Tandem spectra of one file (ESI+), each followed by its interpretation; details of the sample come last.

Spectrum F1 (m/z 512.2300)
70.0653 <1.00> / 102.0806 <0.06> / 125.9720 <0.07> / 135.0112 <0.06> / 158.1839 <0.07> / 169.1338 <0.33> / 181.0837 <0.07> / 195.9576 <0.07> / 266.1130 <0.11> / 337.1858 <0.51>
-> Fragments with one fitting formula: 169.1338 C9H17N2O+, 70.0653 C4H8N+. Often a marker: 70.0653 (proline immonium); isomers are possible. Retention 1.5 min.

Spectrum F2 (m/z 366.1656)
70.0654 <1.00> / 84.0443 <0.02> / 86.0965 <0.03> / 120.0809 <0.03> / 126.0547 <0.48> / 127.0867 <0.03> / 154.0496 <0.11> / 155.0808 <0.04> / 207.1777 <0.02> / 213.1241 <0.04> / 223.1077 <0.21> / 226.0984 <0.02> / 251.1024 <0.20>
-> Ion C17H24N3O6+, likely [M+H]+ of C17H23N3O6; structure open. Retention 1.6 min.
Fragment ions: 70.0654 C4H8N+; 126.0547 C6H8NO2+; 154.0496 C7H8NO3+; 223.1077 C11H15N2O3+; 251.1024 C12H15N2O4+

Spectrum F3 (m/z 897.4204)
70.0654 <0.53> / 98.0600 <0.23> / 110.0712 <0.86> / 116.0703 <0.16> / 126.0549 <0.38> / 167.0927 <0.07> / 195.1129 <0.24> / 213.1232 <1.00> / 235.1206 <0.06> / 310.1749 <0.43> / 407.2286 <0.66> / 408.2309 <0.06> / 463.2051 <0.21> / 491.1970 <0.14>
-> Fragments with one fitting formula: 167.0927 C7H11N4O+, 126.0549 C6H8NO2+, 116.0703 C5H10NO2+, 110.0712 C5H8N3+, 98.0600 C5H8NO+, 70.0654 C4H8N+. Often a marker: 110.0712 (histidine immonium), 70.0654 (proline immonium); isomers are possible. Retention 1.6 min.

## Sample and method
Sample origin: Homo sapiens
Instrument: Q Exactive
Preparation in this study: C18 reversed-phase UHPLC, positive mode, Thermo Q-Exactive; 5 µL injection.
Time: 19:00
Method: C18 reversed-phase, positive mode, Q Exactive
Title: SEED - - part 1 Jan 2018
